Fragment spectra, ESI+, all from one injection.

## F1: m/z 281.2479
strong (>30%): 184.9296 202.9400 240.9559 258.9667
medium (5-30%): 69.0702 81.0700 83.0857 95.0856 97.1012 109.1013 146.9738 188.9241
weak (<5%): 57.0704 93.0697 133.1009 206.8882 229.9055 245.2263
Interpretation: Best ion formula, uncertain: C18H33O2+. Much of the strong signal is not assigned to this ion. It comes off at 441 s.

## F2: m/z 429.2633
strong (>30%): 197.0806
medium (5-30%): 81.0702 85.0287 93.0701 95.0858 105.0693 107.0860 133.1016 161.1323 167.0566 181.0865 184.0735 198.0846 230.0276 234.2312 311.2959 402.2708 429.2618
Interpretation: Small ions: 161.1323 C12H17+, 133.1016 C10H13+, 107.0860 C8H11+, 105.0693 C8H9+, 95.0858 C7H11+, 93.0701 C7H9+, 85.0287 C4H5O2+, 81.0702 C6H9+. It comes off at 461 s.

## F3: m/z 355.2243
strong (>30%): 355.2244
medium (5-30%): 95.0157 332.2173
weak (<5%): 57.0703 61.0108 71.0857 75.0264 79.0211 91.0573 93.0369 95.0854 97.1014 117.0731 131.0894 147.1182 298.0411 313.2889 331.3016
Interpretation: Best ion formula, uncertain: C21H32NaO3+. Another ion of the same compound would help confirm this. It comes off at 452 s.

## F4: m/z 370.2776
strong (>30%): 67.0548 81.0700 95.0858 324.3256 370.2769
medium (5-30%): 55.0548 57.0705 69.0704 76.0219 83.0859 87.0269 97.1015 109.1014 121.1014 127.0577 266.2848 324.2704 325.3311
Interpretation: Small ions: 121.1014 C9H13+, 109.1014 C8H13+, 97.1015 C7H13+, 95.0858 C7H11+, 83.0859 C6H11+, 81.0700 C6H9+, 69.0704 C5H9+, 67.0548 C5H7+, 57.0705 C4H9+, 55.0548 C4H7+. It comes off at 446 s.

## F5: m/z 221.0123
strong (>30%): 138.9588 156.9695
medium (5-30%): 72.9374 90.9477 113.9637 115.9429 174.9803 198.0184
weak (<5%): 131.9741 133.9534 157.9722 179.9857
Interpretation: Likely inorganic or metal-containing ion. Confidence 0.80. It comes off at 444 s.

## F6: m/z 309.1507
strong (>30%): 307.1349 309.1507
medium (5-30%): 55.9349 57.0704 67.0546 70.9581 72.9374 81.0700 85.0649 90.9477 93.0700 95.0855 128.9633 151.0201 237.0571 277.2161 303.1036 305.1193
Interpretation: Small ions: 95.0855 C7H11+, 93.0700 C7H9+, 85.0649 C5H9O+, 81.0700 C6H9+, 67.0546 C5H7+, 57.0704 C4H9+. It comes off at 463 s.

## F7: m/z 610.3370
strong (>30%): 85.0285 [C4H5O2+] 425.3261 [C25H45O5+]
medium (5-30%): 57.0703 [C4H9+] 71.0859 [C5H11+] 81.0700 [C6H9+] 85.1013 [C6H13+] 95.0854 [C7H11+] 109.1013 [C8H13+] 159.0656 [C7H11O4+] 184.0738 [C5H15NO4P+] 341.3046 [C21H41O3+] 342.3088 426.3315 450.3658
weak (<5%): 155.0110 [C3H8O5P+] 329.0012 432.9916 590.1097
Interpretation: A weak lead: PS 22:1;O, C28H52NO11P, [M+H]+. Confidence 0.84. It comes off at 439 s.

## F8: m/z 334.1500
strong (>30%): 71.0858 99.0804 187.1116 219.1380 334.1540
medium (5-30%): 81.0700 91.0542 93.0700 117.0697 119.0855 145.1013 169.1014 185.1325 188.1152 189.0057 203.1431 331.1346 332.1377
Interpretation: Small ions: 119.0855 C9H11+, 117.0697 C9H9+, 99.0804 C6H11O+, 93.0700 C7H9+, 91.0542 C7H7+, 81.0700 C6H9+, 71.0858 C5H11+. Often a marker: 91.0542 (benzyl or tropylium); isomers are possible. It comes off at 451 s.

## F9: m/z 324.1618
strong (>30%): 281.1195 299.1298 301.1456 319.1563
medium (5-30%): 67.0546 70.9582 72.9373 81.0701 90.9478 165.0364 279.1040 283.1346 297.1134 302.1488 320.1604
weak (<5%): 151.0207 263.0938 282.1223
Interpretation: Mass differences fit C2H7N to 279.1040. Small ions: 81.0701 C6H9+, 67.0546 C5H7+. It comes off at 453 s.

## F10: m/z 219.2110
strong (>30%): 93.0699 [C7H9+] 121.1012 [C9H13+] 135.1169 [C10H15+] 136.9635 154.9742 159.1167 219.2103 [C16H27+ (precursor)]
medium (5-30%): 67.0546 [C5H7+] 79.0545 [C6H7+] 81.0701 [C6H9+] 95.0855 [C7H11+] 107.0855 [C8H11+] 109.1013 [C8H13+] 131.0853 149.1326 [C11H17+] 163.1482 [C12H19+] 183.1168 201.1274
Interpretation: Composition C16H27+; not identified further. Confidence 0.99. It comes off at 465 s.
Ranked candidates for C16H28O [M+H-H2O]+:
  1-(2-ethylcyclopropyl)undeca-2,4-dien-6-ol, CCCCCC(O)C=CC=CCC1CC1CC, p=0.14
  CCC=CCC=CC=CC(O)CCCCCC (in silico), p=0.07
  not listed, p=0.79

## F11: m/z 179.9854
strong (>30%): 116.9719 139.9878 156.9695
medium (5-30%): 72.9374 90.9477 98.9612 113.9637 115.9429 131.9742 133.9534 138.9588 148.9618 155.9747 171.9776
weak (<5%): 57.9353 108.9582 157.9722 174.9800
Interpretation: Likely iron adduct ion: FeC5H6N3O+. Confidence 0.97. It comes off at 468 s.

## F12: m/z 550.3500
strong (>30%): 85.0285 [C4H5O2+] 159.0650 [C7H11O4+] 392.2902
medium (5-30%): 57.0339 [C3H5O+] 294.3153 [C20H40N+] 335.1653
weak (<5%): 57.0817 142.0498 [C6H8NO3+] 288.9189 321.2534
Interpretation: A weak lead: PE O-22:2;O, C27H52NO8P, [M+H]+. Confidence 0.84. It comes off at 439 s.

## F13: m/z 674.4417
strong (>30%): 184.0732 [C5H15NO4P+]
medium (5-30%): 86.0966 [C5H12N+] 89.0596 124.9998 [C2H6O4P+] 133.0861
weak (<5%): 90.0631 134.0892 177.1123
Interpretation: Best ion formula, uncertain: C35H65NO9P+. Likely class: Glycerophospholipids. Confidence 0.84. It comes off at 461 s.

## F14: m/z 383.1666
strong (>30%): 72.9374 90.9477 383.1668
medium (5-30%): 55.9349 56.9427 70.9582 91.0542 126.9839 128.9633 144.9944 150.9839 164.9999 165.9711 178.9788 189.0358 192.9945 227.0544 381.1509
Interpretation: Likely iron adduct ion: FeC14H35N2O4S+. Confidence 0.52. It comes off at 466 s.

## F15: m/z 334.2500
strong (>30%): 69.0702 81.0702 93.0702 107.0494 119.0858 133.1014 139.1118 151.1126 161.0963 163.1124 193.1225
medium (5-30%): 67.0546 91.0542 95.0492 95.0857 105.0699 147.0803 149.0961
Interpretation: Small ions: 163.1124 C11H15O+, 149.0961 C10H13O+, 139.1118 C9H15O+, 133.1014 C10H13+, 119.0858 C9H11+, 107.0494 C7H7O+, 105.0699 C8H9+, 95.0857 C7H11+, 95.0492 C6H7O+, 93.0702 C7H9+, 91.0542 C7H7+, 81.0702 C6H9+, 69.0702 C5H9+, 67.0546 C5H7+. Often a marker: 91.0542 (benzyl or tropylium); isomers are possible. It comes off at 457 s.

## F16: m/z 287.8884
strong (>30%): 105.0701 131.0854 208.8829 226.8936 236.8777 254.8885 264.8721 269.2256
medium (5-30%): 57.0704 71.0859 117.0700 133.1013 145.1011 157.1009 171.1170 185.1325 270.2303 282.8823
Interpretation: Small ions: 71.0859 C5H11+, 57.0704 C4H9+. It comes off at 469 s.

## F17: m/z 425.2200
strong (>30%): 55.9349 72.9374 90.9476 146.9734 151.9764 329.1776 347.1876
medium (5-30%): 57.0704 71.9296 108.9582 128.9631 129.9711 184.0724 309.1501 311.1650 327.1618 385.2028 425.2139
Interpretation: Small ions: 57.0704 C4H9+. It comes off at 459 s.

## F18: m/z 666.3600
strong (>30%): 113.0595 [C6H9O2+] 141.0545 [C7H9O3+] 184.0731 [C5H15NO4P+] 481.3510 [C28H49O6+]
medium (5-30%): 57.0704 [C4H9+] 67.0546 [C5H7+] 71.0493 [C4H7O+] 71.0859 [C5H11+] 81.0700 [C6H9+] 83.0856 [C6H11+] 85.1014 [C6H13+] 86.0964 [C5H12N+] 88.9298 95.0492 [C6H7O+] 95.0856 [C7H11+] 105.1324 215.0923 [C10H15O5+] 482.3560
Interpretation: A weak lead: PS 25:2;O2, C31H56NO12P, [M+H]+. Confidence 0.79. It comes off at 460 s.

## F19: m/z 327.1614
strong (>30%): 89.0600 262.8790 263.8773 307.1362 309.1503 [C18H18FN4+] 327.1619 [C18H20FN4O+ (precursor)]
medium (5-30%): 55.9350 72.9375 90.9480 95.0160 [C5H2FN+•] 95.0858 [C7H11+] 117.0701 143.0865 147.1169 [C11H15+] 157.1021 199.1487 213.1628 310.1532
Interpretation: Best ion formula, uncertain: C18H20FN4O+. Confidence 0.55. It comes off at 463 s.

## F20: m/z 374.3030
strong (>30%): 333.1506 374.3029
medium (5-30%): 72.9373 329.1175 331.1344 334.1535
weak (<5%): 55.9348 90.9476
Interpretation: Composition C22H41NNaO2+; not identified further. Another ion of the same compound would help confirm this. Much of the strong signal is not assigned to this ion. It comes off at 450 s.

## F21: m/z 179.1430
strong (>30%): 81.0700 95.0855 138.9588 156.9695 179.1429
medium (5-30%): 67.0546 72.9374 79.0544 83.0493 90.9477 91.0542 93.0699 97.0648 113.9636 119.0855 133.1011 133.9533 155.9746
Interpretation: Composition C12H19O+; not identified further. It comes off at 451 s.

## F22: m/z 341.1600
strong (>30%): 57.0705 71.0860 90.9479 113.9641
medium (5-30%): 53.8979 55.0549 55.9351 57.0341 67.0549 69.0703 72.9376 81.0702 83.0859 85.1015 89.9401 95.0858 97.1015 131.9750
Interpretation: Small ions: 97.1015 C7H13+, 95.0858 C7H11+, 85.1015 C6H13+, 83.0859 C6H11+, 81.0702 C6H9+, 71.0860 C5H11+, 69.0703 C5H9+, 67.0549 C5H7+, 57.0705 C4H9+, 57.0341 C3H5O+, 55.0549 C4H7+. It comes off at 454 s.

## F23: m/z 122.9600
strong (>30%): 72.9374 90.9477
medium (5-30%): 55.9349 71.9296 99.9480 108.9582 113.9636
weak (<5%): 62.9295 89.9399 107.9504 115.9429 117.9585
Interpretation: Likely inorganic or metal-containing ion. Confidence 0.80. It comes off at 454 s.

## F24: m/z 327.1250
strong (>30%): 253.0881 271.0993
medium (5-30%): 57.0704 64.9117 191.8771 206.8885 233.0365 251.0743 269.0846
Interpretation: Small ions: 57.0704 C4H9+. Tentative formulas, best first: C18H20N2O2P+, score 0.24. It comes off at 471 s.

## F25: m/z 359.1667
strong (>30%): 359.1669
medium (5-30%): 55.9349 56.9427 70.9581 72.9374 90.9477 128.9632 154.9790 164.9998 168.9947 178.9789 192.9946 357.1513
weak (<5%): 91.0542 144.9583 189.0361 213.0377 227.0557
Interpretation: Likely iron adduct ion: FeC17H34NOCl+. Confidence 0.67. It comes off at 471 s.

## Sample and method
Sample origin: Mus musculus
Acquired on: Q Exactive
Study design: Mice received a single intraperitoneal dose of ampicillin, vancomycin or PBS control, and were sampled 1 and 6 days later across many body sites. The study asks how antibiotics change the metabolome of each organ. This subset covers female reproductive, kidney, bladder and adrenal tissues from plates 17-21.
This injection: sex: female; material: kidney; extract: methanol-water (1:1); method: C18 reverse phase, positive ESI, Q Exactive
Project: ABX 3D Mouse Plates 17-21
